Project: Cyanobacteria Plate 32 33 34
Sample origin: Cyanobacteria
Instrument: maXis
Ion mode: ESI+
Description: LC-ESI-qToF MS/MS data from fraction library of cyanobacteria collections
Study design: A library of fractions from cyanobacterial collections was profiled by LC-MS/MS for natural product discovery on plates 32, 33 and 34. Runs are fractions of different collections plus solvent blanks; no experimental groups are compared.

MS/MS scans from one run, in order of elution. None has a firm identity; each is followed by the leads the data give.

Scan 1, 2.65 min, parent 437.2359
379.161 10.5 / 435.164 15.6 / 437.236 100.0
The ion is C18H38NaO10+. Another ion of the same compound would help confirm this.

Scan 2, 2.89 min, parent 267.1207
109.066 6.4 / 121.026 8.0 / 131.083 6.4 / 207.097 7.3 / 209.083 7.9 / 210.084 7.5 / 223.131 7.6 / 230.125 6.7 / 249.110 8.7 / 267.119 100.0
Tentative composition C12H20NaO5+. This scan alone may not settle the call.

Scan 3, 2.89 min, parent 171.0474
91.055 23.1 C7H7+ loss of CH4O2S / 92.062 6.0 C7H8+• / 107.048 8.2 C7H7O+ loss of CH4OS / 107.085 9.3 C8H11+ loss of O2S / 108.055 7.0 / 108.090 2.8 / 109.101 3.1 / 111.046 7.1 / 153.091 4.0 / 171.047 100.0 C8H11O2S+ precursor
Tentative composition C8H11O2S+. The call may need more than this one scan. (p = 0.79).
Possible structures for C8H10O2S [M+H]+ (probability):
- 25% methyl p-tolyl sulfone, Cc1ccc(S(C)(=O)=O)cc1
- 5% 1-methyl-2-methylsulfonylbenzene, Cc1ccccc1S(C)(=O)=O
- 70% something else

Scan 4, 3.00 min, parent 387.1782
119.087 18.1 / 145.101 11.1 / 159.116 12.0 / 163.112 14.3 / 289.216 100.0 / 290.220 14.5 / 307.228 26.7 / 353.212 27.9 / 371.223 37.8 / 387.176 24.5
Tentative composition C20H28NaO6+. Much of the strong signal is not assigned to this ion.

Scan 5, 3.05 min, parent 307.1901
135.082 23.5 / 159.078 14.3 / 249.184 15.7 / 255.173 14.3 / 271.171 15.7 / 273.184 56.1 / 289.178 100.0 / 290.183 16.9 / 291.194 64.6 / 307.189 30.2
The ion is C18H27O4+.

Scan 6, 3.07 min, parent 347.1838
107.050 8.8 C7H7O+ / 125.061 9.1 / 143.086 11.0 C11H11+ / 159.117 9.5 C12H15+ loss of C6H13NaO5 / 163.073 8.7 C8H12NaO2+ loss of C10H16O3 / 165.091 9.5 C10H13O2+ loss of C8H15NaO3 / 243.099 10.8 C13H16NaO3+ loss of C5H12O2 / 275.208 10.1 / 329.172 9.9 C18H26NaO4+ loss of H2O / 347.182 100.0 C18H28NaO5+ precursor
Tentative composition C18H28NaO5+. Another ion of the same compound would help confirm this. (p = 0.54)

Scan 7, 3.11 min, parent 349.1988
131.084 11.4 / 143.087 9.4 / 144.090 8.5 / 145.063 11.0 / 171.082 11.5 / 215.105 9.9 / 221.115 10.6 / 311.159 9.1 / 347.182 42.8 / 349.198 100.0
Tentative composition C20H29O5+. This scan alone may not settle the call.

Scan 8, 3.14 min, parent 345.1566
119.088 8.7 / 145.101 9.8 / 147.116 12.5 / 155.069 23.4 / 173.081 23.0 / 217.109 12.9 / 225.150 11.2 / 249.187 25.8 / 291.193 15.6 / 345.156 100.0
Tentative composition C16H25O8+. This scan alone may not settle the call.

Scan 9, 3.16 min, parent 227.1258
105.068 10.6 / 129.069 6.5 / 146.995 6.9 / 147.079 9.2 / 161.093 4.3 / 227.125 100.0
Tentative composition C10H20NaO4+.

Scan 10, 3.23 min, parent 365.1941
137.058 8.3 C6H10NaO2+ / 185.115 5.2 C8H18NaO3+ loss of C10H12O3 / 205.084 22.7 C10H14NaO3+ loss of C8H16O3 / 206.087 4.7 / 263.126 15.4 / 319.151 26.1 C16H24NaO5+ loss of C2H6O / 320.154 7.4 / 347.181 5.7 C18H28NaO5+ loss of H2O / 363.178 5.3 / 365.193 100.0 C18H30NaO6+ precursor
Tentative composition C18H30NaO6+. (p = 0.55)

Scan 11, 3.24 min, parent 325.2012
133.100 19.5 C10H13+ loss of C8H16O5 / 137.097 21.2 C9H13O+ loss of C9H16O4 / 149.097 23.5 / 175.109 17.7 / 233.155 17.7 / 289.178 100.0 C18H25O3+ loss of 2 H2O / 290.183 19.3 / 291.193 17.7 / 307.191 28.9 C18H27O4+ loss of H2O / 325.198 27.8 C18H29O5+ precursor
C18H29O5+; most likely C18H28O5 as [M+H]+. No structure assigned. (p = 0.70)

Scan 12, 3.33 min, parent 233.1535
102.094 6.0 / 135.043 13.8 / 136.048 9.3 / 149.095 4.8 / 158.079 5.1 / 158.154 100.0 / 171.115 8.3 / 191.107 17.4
Tentative composition C15H21O2+. Much of the strong signal is not assigned to this ion.

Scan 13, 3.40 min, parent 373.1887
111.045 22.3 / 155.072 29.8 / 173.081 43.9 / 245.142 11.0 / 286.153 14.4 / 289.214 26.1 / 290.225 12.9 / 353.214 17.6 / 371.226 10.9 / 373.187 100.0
Tentative composition C18H29O8+. This scan alone may not settle the call.

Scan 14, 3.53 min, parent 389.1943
191.068 80.1 C9H12NaO3+ loss of C11H18O3 / 199.075 15.3 C13H11O2+ loss of C7H19NaO4 / 205.083 27.6 C10H14NaO3+ loss of C10H16O3 / 231.099 100.0 C12H16NaO3+ loss of C8H14O3 / 232.102 15.3 / 245.116 59.4 / 285.147 25.9 / 286.152 14.5 C16H23NaO3+• / 343.150 34.2 C18H24NaO5+ loss of C2H6O / 389.190 32.1 C20H30NaO6+ precursor
Tentative composition C20H30NaO6+. This scan alone may not settle the call. (p = 0.70)

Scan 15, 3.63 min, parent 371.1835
105.070 16.9 C8H9+ / 119.085 15.8 C9H11+ / 131.087 20.1 / 147.118 16.6 C11H15+ / 149.095 16.9 / 159.119 14.9 / 185.131 30.3 / 203.142 14.8 C14H19O+ loss of C6H9NaO4 / 275.201 100.0 C18H27O2+ loss of C2HNaO3 / 371.183 32.6 C20H28NaO5+ precursor
Tentative composition C20H28NaO5+. (p = 0.55)

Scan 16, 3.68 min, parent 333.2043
129.069 8.6 C10H9+ / 131.085 10.0 C10H11+ / 133.064 15.5 C9H9O+ / 143.084 9.6 / 149.061 11.0 / 155.086 10.2 C12H11+ loss of C6H19NaO4 / 161.092 8.8 C9H14NaO+ loss of C9H16O3 / 315.194 9.4 C18H28NaO3+ loss of H2O / 331.189 19.3 / 333.203 100.0 C18H30NaO4+ precursor
Tentative composition C18H30NaO4+. This scan alone may not settle the call. (p = 0.76)

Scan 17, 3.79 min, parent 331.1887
105.068 9.0 / 128.062 7.9 C10H8+• / 143.084 8.1 / 155.082 10.7 / 161.132 8.1 C12H17+ loss of C6H11NaO4 / 167.071 10.3 C9H11O3+ loss of C9H17NaO / 183.117 8.3 / 189.127 9.0 C13H17O+ loss of C5H11NaO3 / 313.179 13.2 C18H26NaO3+ loss of H2O / 331.188 100.0 C18H28NaO4+ precursor
Tentative composition C18H28NaO4+. This scan alone may not settle the call. (p = 0.78)

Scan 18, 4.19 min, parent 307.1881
107.047 19.4 C5H8NaO+ / 109.062 6.5 C5H10NaO+ loss of C11H18O3 / 192.106 8.0 / 205.117 6.7 / 206.127 100.0 / 207.132 20.5 / 221.115 6.9 C11H18NaO3+ loss of C5H10O / 248.967 10.5 / 273.182 6.5 / 307.185 11.0 C16H28NaO4+ precursor
Tentative composition C16H28NaO4+. This scan alone may not settle the call. (p = 0.72)

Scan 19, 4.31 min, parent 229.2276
130.159 100.0 C8H20N+ loss of C5H9NO / 131.163 14.2 / 134.970 4.9 / 145.138 4.6 / 156.137 24.3 / 229.227 96.5 C13H29N2O+ precursor
Tentative composition C13H29N2O+. The call may need more than this one scan. (p = 0.78).
Possible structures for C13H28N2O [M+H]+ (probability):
- 10% 1,1,3-tributylurea, CCCCNC(=O)N(CCCC)CCCC
- 90% something else

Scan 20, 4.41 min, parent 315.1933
105.034 73.7 C7H5O+ / 131.087 60.8 C10H11+ loss of C8H17NaO3 / 133.102 38.6 C10H13+ loss of C8H15NaO3 / 134.107 39.8 / 149.061 62.0 / 159.114 94.7 / 161.131 54.4 / 257.190 40.9 C18H25O+ loss of H3NaO2 / 299.198 59.7 / 315.193 100.0 C18H28NaO3+ precursor
Tentative composition C18H28NaO3+. (p = 0.59).
Possible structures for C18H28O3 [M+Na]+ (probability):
- 11% CC(=O)OCC12COC3(CCCC3)C(C(C)=CC1C)C2C
- 89% something else

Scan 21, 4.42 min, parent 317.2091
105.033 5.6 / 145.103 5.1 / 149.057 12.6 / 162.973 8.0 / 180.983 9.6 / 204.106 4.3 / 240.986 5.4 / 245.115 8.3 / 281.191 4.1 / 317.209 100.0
Tentative composition C18H30NaO3+. This scan alone may not settle the call.

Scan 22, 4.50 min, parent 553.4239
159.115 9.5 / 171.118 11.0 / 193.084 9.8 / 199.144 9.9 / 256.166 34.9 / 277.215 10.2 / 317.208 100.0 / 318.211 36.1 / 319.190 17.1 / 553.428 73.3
Small ions: 171.118 C13H15+.

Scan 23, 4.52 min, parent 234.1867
104.049 2.6 C7H6N+ loss of C8H18O / 105.034 35.3 C7H5O+ loss of C8H19N / 106.036 4.8 / 122.061 4.9 C7H8NO+ loss of C8H16 / 178.123 8.3 C11H16NO+ loss of C4H8 / 234.186 100.0 C15H24NO+ precursor
Tentatively N,N-dibutylbenzamide, CCCCN(CCCC)C(=O)c1ccccc1 (C15H23NO, [M+H]+). (p = 0.51).
Possible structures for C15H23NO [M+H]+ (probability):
- 51% N,N-dibutylbenzamide, CCCCN(CCCC)C(=O)c1ccccc1
- 49% something else

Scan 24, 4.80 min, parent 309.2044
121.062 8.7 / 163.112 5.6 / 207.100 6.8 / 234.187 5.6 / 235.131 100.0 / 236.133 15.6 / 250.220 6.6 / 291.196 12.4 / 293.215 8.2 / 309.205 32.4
Formula candidates: C18H29O4+ (39% of fragment height). If C18H29O4+: fragments: 291.196 C18H27O3+, 235.131 C14H19O3+, 163.112 C11H15O+.

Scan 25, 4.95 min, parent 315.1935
105.032 13.2 C5H6NaO+ / 107.048 10.7 C7H7O+ / 117.071 8.6 / 121.101 10.4 C9H13+ loss of C9H15NaO3 / 129.068 8.4 / 131.089 10.2 / 149.057 13.5 C7H10NaO2+ loss of C11H18O / 217.160 9.2 C15H21O+ loss of C3H7NaO2 / 299.203 7.2 / 315.194 100.0 C18H28NaO3+ precursor
Tentative composition C18H28NaO3+. This scan alone may not settle the call. (p = 0.80)

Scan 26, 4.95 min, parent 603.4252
105.069 11.0 C8H9+ / 133.101 10.8 C10H13+ / 147.117 10.2 C11H15+ / 171.103 10.6 / 257.189 9.9 C18H25O+ / 275.201 100.0 C18H27O2+ / 276.204 20.2 / 291.194 68.7 C18H27O3+ / 292.197 12.4 / 293.211 25.1 C18H29O3+
Tentative composition C36H59O7+. Another ion of the same compound would help confirm this. (p = 0.83)

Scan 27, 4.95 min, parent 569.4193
119.087 21.6 / 157.101 24.7 C12H13+ / 159.117 21.1 C12H15+ / 173.132 30.7 C13H17+ / 275.201 100.0 C18H27O2+ / 277.217 28.6 C18H29O2+ / 551.408 66.3 C36H55O4+ loss of H2O / 552.416 27.2 C36H56O4+• / 567.405 30.3 / 569.420 88.0 C36H57O5+ precursor
C36H57O5+; most likely C36H56O5 as [M+H]+. No structure assigned. (p = 0.75)

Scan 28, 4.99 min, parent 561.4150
109.100 20.4 / 133.102 17.7 C10H13+ / 147.117 24.6 C11H15+ / 155.107 18.2 C9H15O2+ / 251.201 43.1 C16H27O2+ / 275.201 100.0 C18H27O2+ / 276.202 27.2 / 291.195 19.5 C18H27O3+ / 293.210 21.2 C18H29O3+ / 561.413 49.4 C34H57O6+ precursor
Tentative composition C34H57O6+. (p = 0.80)

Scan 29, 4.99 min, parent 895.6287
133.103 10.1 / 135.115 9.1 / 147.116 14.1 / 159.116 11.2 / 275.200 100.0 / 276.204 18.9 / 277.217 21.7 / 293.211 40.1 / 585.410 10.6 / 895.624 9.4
No confident match or formula.

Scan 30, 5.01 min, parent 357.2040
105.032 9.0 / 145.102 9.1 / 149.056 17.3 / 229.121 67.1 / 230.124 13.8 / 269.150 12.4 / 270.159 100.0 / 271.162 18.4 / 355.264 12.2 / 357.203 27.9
Small ions: 145.102 C11H13+.
